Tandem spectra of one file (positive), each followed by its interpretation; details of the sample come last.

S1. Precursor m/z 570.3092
123.0411 (13), 165.0924 (12, C10H13O2+), 209.0793 (17), 255.2121 (40, C19H27+), 267.1225 (14), 323.1487 (13, C17H23O6+), 353.1778 (30, C19H29O4S+), 365.2848 (23, C26H37O+), 394.3130 (32, C27H40NO+), 412.3227 (100, C27H42NO2+), 413.3255 (29), 430.3294 (16), 463.2560 (25, C26H39O5S+), 472.3427 (22, C29H46NO4+), 492.2783 (16, C27H42NO5S+), 510.2876 (62, C27H44NO6S+), 511.2923 (26), 570.3119 (66, precursor)
Interpretation: Ion C29H48NO8S+, likely [M+H]+ of C29H47NO8S; structure open. Class: Steroids and steroid derivatives. tR 5.0 min.

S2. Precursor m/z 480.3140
97.0654 (5, C6H9O+), 123.0421 (3), 181.0842 (4), 184.0744 (4), 195.0996 (4), 209.0785 (4), 237.1132 (5), 251.1232 (5), 279.1216 (4), 295.1562 (5), 309.1665 (5), 313.1581 (6), 380.3332 (28, C27H42N+), 381.3313 (10), 382.3472 (100, C27H44N+), 383.3509 (33), 398.3439 (6, C27H44NO+), 478.2967 (7)
Interpretation: Ion C27H46NO4S+, likely [M+H]+ of C27H45NO4S; structure open. Class: Steroids and steroid derivatives. A better scan would help confirm this. tR 5.0 min.

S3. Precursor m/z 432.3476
97.0648 (3), 112.0767 (11, C6H10NO+), 123.0813 (3), 140.1075 (4, C8H14NO+), 146.0277 (5), 147.1190 (3), 161.1343 (8), 162.1297 (7), 255.2114 (13, C19H27+), 273.2211 (20, C19H29O+), 274.2247 (6), 385.3122 (3), 396.3286 (4, C27H42NO+), 414.3373 (100, C27H44NO2+), 415.3386 (33), 416.3399 (4), 429.2616 (3), 432.3468 (34, precursor)
Interpretation: [M+H]+ of C27H45NO3; a weak lead is CC1CNC2C(C)C3C(CC4C5CCC6CC(O)CCC6(C)C5CCC43C)OC2(O)C1 or something close to it. Class: Steroids and steroid derivatives. tR 5.1 min.
Possible structures for C27H45NO3 [M+H]+ (probability): 35% CC1CNC2C(C)C3C(CC4C5CCC6CC(O)CCC6(C)C5CCC43C)OC2(O)C1; 6% CC1CNC2(CC1O)OC1CC3C4CCC5CC(O)CCC5(C)C4CCC3(C)C1C2C; 3% Peimine, CC1CCC2N(C1)CC1C3CC4C(CC(O)C5CC(O)CCC54C)C3CCC1C2(C)O; 56% not listed

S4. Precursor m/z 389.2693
105.0704 (19, C8H9+), 107.0861 (28, C8H11+), 119.0860 (26, C9H11+), 133.1015 (25, C10H13+), 145.1022 (32, C11H13+), 147.1179 (36, C11H15+), 157.1010 (23, C12H13+), 159.1176 (43, C12H15+), 161.1326 (25, C12H17+), 173.1330 (27, C13H17+), 199.1487 (18, C15H19+), 213.1642 (27, C16H21+), 227.1434 (22, C16H19O+), 335.2381 (47, C24H31O+), 337.2556 (20), 353.2471 (70, C24H33O2+), 355.2631 (100), 371.2587 (47, C24H35O3+)
Interpretation: Composition C24H37O4+; not identified further. Class: Steroids and steroid derivatives. tR 5.1 min.

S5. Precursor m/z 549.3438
123.0430 (2), 137.0600 (2), 197.0764 (3), 267.1202 (4), 269.1367 (2), 279.1233 (2), 299.1759 (100, C18H23N2O2+), 300.1833 (92, C18H24N2O2+•), 301.1874 (12), 302.1871 (2), 307.1514 (2), 422.2430 (3), 423.2531 (4), 424.2614 (11, C25H34N3O3+), 425.2665 (16), 426.2725 (4), 547.3242 (9), 549.3424 (22, precursor)
Interpretation: Ion C32H45N4O4+, likely [M+H]+ of C32H44N4O4; structure open. Class: Tetrapyrroles and derivatives. A better scan would help confirm this. tR 5.1 min.

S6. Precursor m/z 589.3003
123.0416 (14), 137.0594 (14), 197.0800 (12), 255.1216 (12), 297.1241 (11, C17H17N2O3+), 299.1411 (36, C17H19N2O3+), 343.1653 (17, C19H23N2O4+), 344.1756 (10, C22H22N3O+), 346.1932 (11, C22H24N3O+), 348.2052 (9), 421.2351 (14, C22H33N2O6+), 462.2030 (26, C26H28N3O5+), 463.2119 (13, C28H31O6+), 464.2192 (78, C26H30N3O5+), 465.2233 (47), 466.2335 (100, C26H32N3O5+), 467.2359 (25), 589.3011 (24, precursor)
Interpretation: Ion C33H41N4O6+, likely [M+H]+ of C33H40N4O6; structure open. Class: Tetrapyrroles and derivatives. tR 5.2 min.
Possible structures for C33H40N4O6 [M+H]+ (probability): 30% CCC1=C(C)C(C=c2[nH]c(=Cc3[nH]c(CC4NC(=O)C(C)=C4CC)c(C)c3CCC(=O)O)c(CCC(=O)O)c2C)=NC1=O; 70% not listed

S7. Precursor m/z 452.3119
97.0658 (6, C6H9O+), 110.0727 (5), 123.0810 (5), 137.0968 (5, C9H13O+), 180.0993 (7, C5H14N3O4+), 191.0694 (6), 193.0826 (6, C6H13N2O5+), 209.0800 (17), 223.0920 (7), 267.1211 (10, C12H17N3O4+•), 281.1364 (5), 307.1472 (5), 379.2983 (5, C22H39N2O3+), 391.2952 (9, C23H39N2O3+), 406.3064 (85, C23H40N3O3+), 407.3110 (20), 408.3174 (10), 452.3117 (100, precursor)
Interpretation: Ion C24H42N3O5+, likely [M+H]+ of C24H41N3O5; structure open. A better scan would help confirm this. tR 5.3 min.
Possible structures for C24H41N3O5 [M+H]+ (probability): 13% O=C(O)CCCCCCCCCCCCCCCCC(=O)NC(Cc1cnc[nH]1)C(=O)O (in silico); 87% not listed

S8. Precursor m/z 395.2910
135.0808 (30, C9H11O+), 147.0825 (65), 151.0764 (34, C9H11O2+), 157.1024 (23, C12H13+), 161.0972 (44, C11H13O+), 163.0758 (56, C10H11O2+), 175.0755 (58, C11H11O2+), 175.1118 (33, C12H15O+), 185.0986 (31), 203.1069 (28, C13H15O2+), 209.0794 (28), 245.1940 (53), 255.1741 (35), 273.1834 (39, C13H25N2O4+), 330.2420 (100), 359.2716 (75, C22H35N2O2+), 360.2535 (41, C22H34NO3+), 377.2799 (65, C22H37N2O3+)
Interpretation: Ion formula probably C22H39N2O4+. A better scan would help confirm this. tR 5.3 min.

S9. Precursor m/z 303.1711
124.0760 (6, C7H10NO+), 148.0766 (8, C9H10NO+), 166.0868 (11, C9H12NO2+), 174.0905 (4), 180.1035 (5, C10H14NO2+), 213.1038 (5, C13H13N2O+), 214.1107 (4), 215.1187 (16, C13H15N2O+), 215.1544 (5, C14H19N2+), 226.1242 (7, C15H16NO+), 227.1190 (5, C14H15N2O+), 228.1256 (11, C14H16N2O+•), 229.1327 (7), 230.1414 (14, C14H18N2O+•), 231.1478 (4), 243.1496 (100, C15H19N2O+), 244.1525 (15), 303.1708 (23, precursor)
Interpretation: [M+H]+ of C17H22N2O3; a weak lead is CCC1=C(C)C(=O)NC1=Cc1[nH]c(C)c(CCC(=O)O)c1C or something close to it. Class: Tetrapyrroles and derivatives. tR 5.3 min.
Possible structures for C17H22N2O3 [M+H]+ (probability): 20% CCC1=C(C)C(=O)NC1=Cc1[nH]c(C)c(CCC(=O)O)c1C; 4% CCC1=C(CC)C(=Cc2[nH]cc(CCC(=O)O)c2C)NC1=O; 3% CCC1=C(C)C(=O)NC1=Cc1cc(C)c(CCCC(=O)O)[nH]1; 73% not listed

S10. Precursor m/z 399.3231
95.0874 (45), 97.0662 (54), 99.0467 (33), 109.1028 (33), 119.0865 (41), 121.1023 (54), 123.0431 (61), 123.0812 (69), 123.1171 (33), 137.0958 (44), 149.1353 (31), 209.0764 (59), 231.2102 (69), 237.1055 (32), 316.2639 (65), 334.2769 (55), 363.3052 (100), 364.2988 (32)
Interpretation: Fragments with one fitting formula: 123.1171 C9H15+, 119.0865 C9H11+, 97.0662 C6H9O+. tR 5.4 min.

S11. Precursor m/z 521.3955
84.0813 (30, C5H10N+), 130.0871 (15, C6H12NO2+), 135.0802 (11, C9H11O+), 147.1135 (21, C6H15N2O2+), 209.0803 (11), 223.0933 (10), 243.1743 (10, C17H23O+), 267.1208 (10), 295.1158 (10), 321.2567 (11, C19H33N2O2+), 339.2696 (13), 422.3446 (16, C29H44NO+), 463.2375 (11), 485.3741 (100, C30H49N2O3+), 486.3765 (39), 503.3831 (47), 504.3879 (25), 521.3940 (42, precursor)
Interpretation: [M+H]+ of C30H52N2O5; a weak lead is Lys-CDCA, CC(CCC(=O)NC(CCCCN)C(=O)O)C1CCC2C3C(O)CC4CC(O)CCC4(C)C3CCC12C or something close to it. Class: Steroids and steroid derivatives. tR 5.4 min.
Possible structures for C30H52N2O5 [M+H]+ (probability): 16% Lys-CDCA, CC(CCC(=O)NC(CCCCN)C(=O)O)C1CCC2C3C(O)CC4CC(O)CCC4(C)C3CCC12C; 9% Lys-DCA, CC(CCC(=O)NC(CCCCN)C(=O)O)C1CCC2C3CCC4CC(O)CCC4(C)C3CC(O)C12C; 5% CC(CCC(=O)NCCCCC(N)C(=O)O)C1CCC2C3C(O)CC4CC(O)CCC4(C)C3CCC12C (in silico); 3% CC(CCC(=O)NCCCCC(N)C(=O)O)C1CCC2C3CC(O)C4CC(O)CCC4(C)C3CCC12C (in silico); 67% not listed

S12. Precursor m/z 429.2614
97.0653 (6, C6H9O+), 123.0417 (12), 123.0820 (7), 133.0673 (6), 137.0581 (5), 161.1343 (16), 169.0889 (5), 181.0861 (5), 197.0807 (11), 209.0767 (6), 223.0929 (7), 225.0737 (5, C9H14NaO5+), 256.2120 (4), 273.2210 (17), 274.2248 (5), 412.3236 (8), 414.3395 (19), 429.2602 (100, precursor)
Interpretation: Ion formula probably C24H38NaO5+. tR 5.4 min.

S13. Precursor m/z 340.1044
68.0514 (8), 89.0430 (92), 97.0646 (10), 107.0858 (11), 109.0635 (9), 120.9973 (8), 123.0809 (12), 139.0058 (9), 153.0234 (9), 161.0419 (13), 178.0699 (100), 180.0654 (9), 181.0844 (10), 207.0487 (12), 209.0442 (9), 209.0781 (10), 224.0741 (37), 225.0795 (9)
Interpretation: Fragments with one fitting formula: 107.0858 C8H11+. tR 5.5 min.

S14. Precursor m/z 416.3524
121.1030 (5), 123.0426 (4), 123.0815 (4), 124.1121 (3, C8H14N+), 137.0574 (3), 139.0082 (3), 139.0736 (3), 147.1170 (5, C11H15+), 159.1184 (3, C12H15+), 161.1334 (23, C12H17+), 255.1212 (4), 255.2124 (14, C19H27+), 256.2097 (4), 273.2217 (17, C19H29O+), 274.2230 (3), 398.3425 (21, C27H44NO+), 399.3445 (5), 416.3529 (100, precursor)
Interpretation: Likely Tomatidine, CC1CCC2(NC1)OC1CC3C4CCC5CC(O)CCC5(C)C4CCC3(C)C1C2C or a close isomer (C27H45NO2, [M+H]+). Class: Steroids and steroid derivatives. tR 5.6 min.
Possible structures for C27H45NO2 [M+H]+ (probability): 48% Tomatidine, CC1CCC2(NC1)OC1CC3C4CCC5CC(O)CCC5(C)C4CCC3(C)C1C2C; 13% CC1=C(CCC(C)CN)OC2CC3C4CCC5CC(O)CCC5(C)C4CCC3(C)C12; 6% COC1CCC2C(CCC3C2CCC2(C)C3CC3OC4(CCC(C)CN4)C(C)C32)C1; 3% CC1CCC2(NC1)OC1CC3C4CCC5CCCCC5(C)C4CCC3(C)C1(O)C2C (in silico); 30% not listed

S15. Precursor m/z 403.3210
95.0871 (24), 107.0851 (30, C8H11+), 109.1021 (33, C8H13+), 145.1034 (56), 147.1169 (31, C11H15+), 157.1021 (37, C12H13+), 159.1176 (46, C12H15+), 171.1167 (24, C13H15+), 187.1487 (34, C14H19+), 199.1478 (29, C15H19+), 201.1638 (27, C15H21+), 213.1638 (43, C16H21+), 215.1797 (25, C16H23+), 227.1792 (26, C17H23+), 239.1802 (26), 253.1957 (42), 255.2112 (29, C19H27+), 385.3098 (100, C26H41O2+)
Interpretation: Likely CC(CCC(O)CCO)C1CCC2C3C(O)CC4CC(O)CCC4(C)C3CC(O)C12C or a close isomer (C26H46O5, [M+H-2H2O]+). Class: Steroids and steroid derivatives. tR 5.6 min.
Possible structures for C26H46O5 [M+H-2H2O]+ (probability): 19% CC(O)C(O)CCC(C)C1CCC2C3C(O)CC4CC(O)CCC4(C)C3CC(O)C12C; 13% CC(CCC(O)CCO)C1CCC2C3C(O)CC4CC(O)CCC4(C)C3CC(O)C12C; 68% not listed

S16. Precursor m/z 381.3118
123.0803 (16), 135.0823 (20), 147.0822 (10), 151.0755 (45, C9H11O2+), 163.0759 (50, C10H11O2+), 165.0905 (13), 175.1135 (11, C12H15O+), 177.0901 (10), 191.1083 (9, C12H15O2+), 229.1988 (9), 247.2090 (13), 257.1899 (10), 275.2006 (38), 292.2270 (36, C18H30NO2+), 346.2751 (100, C22H36NO2+), 347.2764 (21), 363.3000 (82, C22H39N2O2+), 364.3014 (13)
Interpretation: Ion formula probably C22H41N2O3+. tR 5.7 min.

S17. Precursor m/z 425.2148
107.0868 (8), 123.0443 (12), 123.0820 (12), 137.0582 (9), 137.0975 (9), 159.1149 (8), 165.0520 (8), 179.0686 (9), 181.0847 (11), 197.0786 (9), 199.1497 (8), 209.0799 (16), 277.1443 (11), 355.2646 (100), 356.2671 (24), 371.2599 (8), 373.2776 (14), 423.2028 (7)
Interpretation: Ion formula probably C20H34NaO8+. This spectrum alone may not be enough to confirm it. Some main peaks are unassigned, so the spectrum may be mixed. tR 5.7 min.

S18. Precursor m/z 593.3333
123.0404 (1), 123.0817 (2), 124.0764 (5, C7H10NO+), 164.0735 (1), 180.1025 (100, C10H14NO2+), 181.1058 (12), 197.0778 (1), 303.1701 (55, C17H23N2O3+), 304.1732 (12), 329.1576 (1), 343.1664 (9, C19H23N2O4+), 344.1735 (9), 345.1752 (2), 355.2617 (1), 468.2477 (9), 469.2488 (2), 470.2599 (2), 591.3098 (2)
Interpretation: [M+H]+ of C33H44N4O6; best candidate, uncertain: Urobilinogen, CCC1=C(C)C(Cc2[nH]c(Cc3[nH]c(CC4NC(=O)C(C)=C4CC)c(C)c3CCC(=O)O)c(CCC(=O)O)c2C)NC1=O. Class: Tetrapyrroles and derivatives. tR 5.8 min.
Possible structures for C33H44N4O6 [M+H]+ (probability): 65% Urobilinogen, CCC1=C(C)C(Cc2[nH]c(Cc3[nH]c(CC4NC(=O)C(C)=C4CC)c(C)c3CCC(=O)O)c(CCC(=O)O)c2C)NC1=O; 6% CCC1=C(C)C(Cc2[nH]c(Cc3[nH]c(CC4NC(=O)C(CC)=C4C)c(C)c3CCC(=O)O)c(CCC(=O)O)c2C)NC1=O; 29% not listed

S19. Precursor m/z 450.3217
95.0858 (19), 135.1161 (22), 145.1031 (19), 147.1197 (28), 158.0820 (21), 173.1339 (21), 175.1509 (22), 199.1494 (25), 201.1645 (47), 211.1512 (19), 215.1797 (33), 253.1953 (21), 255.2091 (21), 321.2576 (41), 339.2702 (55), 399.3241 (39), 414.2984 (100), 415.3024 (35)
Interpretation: Composition C26H44NO5+; not identified further. A better scan would help confirm this. tR 5.8 min.

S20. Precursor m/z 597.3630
123.0423 (2), 124.0777 (2), 126.0917 (2), 137.0583 (1), 180.1027 (100, C10H14NO2+), 181.1062 (11), 197.0808 (1), 209.0803 (2), 295.1197 (1), 303.1710 (11, C17H23N2O3+), 304.1765 (2), 305.1845 (3), 471.2661 (1)
Interpretation: [M+H]+ of C33H48N4O6; best candidate, uncertain: Stercobilinogen, CCC1C(=O)NC(Cc2[nH]c(Cc3[nH]c(CC4NC(=O)C(C)C4CC)c(C)c3CCC(=O)O)c(CCC(=O)O)c2C)C1C. Class: Tetrapyrroles and derivatives. tR 5.9 min.
Possible structures for C33H48N4O6 [M+H]+ (probability): 70% Stercobilinogen, CCC1C(=O)NC(Cc2[nH]c(Cc3[nH]c(CC4NC(=O)C(C)C4CC)c(C)c3CCC(=O)O)c(CCC(=O)O)c2C)C1C; 30% not listed

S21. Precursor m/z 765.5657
123.0434 (4), 147.1170 (4, C11H15+), 201.1652 (4, C15H21+), 247.1714 (5, C16H23O2+), 261.1855 (5, C17H25O2+), 337.2527 (22, C24H33O+), 338.2577 (6), 339.2690 (9, C24H35O+), 355.2639 (64, C24H35O2+), 356.2663 (19), 357.2794 (100, C24H37O2+), 358.2831 (25), 359.2858 (4), 373.2751 (53, C24H37O3+), 374.2781 (16), 375.2880 (5), 378.3127 (4), 391.2860 (13, C24H39O4+)
Interpretation: Ion formula probably C48H77O7+. tR 6.1 min.

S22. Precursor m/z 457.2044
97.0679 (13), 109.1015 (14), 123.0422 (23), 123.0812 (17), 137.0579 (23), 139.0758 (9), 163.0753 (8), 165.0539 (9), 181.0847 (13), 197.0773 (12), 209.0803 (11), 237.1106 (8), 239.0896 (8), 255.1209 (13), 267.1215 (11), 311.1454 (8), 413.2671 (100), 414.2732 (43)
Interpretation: Fragments with one fitting formula: 109.1015 C8H13+. tR 6.1 min.

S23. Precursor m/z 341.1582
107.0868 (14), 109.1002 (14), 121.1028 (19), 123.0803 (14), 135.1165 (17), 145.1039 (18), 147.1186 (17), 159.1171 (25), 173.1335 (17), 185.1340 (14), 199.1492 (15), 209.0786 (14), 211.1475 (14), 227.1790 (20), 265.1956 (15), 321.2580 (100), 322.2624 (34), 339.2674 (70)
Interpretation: Fragments with one fitting formula: 173.1335 C13H17+, 159.1171 C12H15+, 107.0868 C8H11+. tR 6.5 min.

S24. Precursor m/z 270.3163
85.1022 (2, C6H13+), 95.0873 (1), 97.0649 (1), 99.0449 (1), 102.1269 (2), 105.0680 (2), 111.0443 (1), 113.0592 (1), 123.0814 (5), 125.0990 (1), 135.1178 (1), 139.0754 (1), 159.1168 (1), 184.2063 (3, C12H26N+), 185.2112 (1), 186.2230 (34, C12H28N+), 187.2253 (6), 270.3167 (100, precursor)
Interpretation: Composition C18H40N+; not identified further. A better scan would help confirm this. tR 6.7 min.

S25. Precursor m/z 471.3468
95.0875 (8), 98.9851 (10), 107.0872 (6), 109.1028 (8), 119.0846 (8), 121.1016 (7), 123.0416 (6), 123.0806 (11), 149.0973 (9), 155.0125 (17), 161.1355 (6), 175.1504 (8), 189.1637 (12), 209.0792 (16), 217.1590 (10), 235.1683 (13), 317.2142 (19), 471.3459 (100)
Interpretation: Composition C30H47O4+; not identified further. A better scan would help confirm this. tR 7.3 min.

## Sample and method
Organism listed for the study: Homo sapiens
Instrument: maXis
Run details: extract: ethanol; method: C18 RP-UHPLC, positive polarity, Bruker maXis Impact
Data set: CIAO C18-LC-MS/MS Positive Polarity
